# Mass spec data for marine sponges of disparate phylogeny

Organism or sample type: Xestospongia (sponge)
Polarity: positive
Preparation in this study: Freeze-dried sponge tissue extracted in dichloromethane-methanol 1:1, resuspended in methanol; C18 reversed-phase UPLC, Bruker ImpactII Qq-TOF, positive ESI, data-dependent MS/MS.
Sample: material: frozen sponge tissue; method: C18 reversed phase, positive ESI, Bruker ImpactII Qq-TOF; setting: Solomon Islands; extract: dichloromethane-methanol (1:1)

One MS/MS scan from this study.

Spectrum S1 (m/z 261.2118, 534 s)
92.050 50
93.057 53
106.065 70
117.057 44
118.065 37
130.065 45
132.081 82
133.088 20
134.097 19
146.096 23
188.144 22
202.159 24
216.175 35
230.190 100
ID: No annotation.
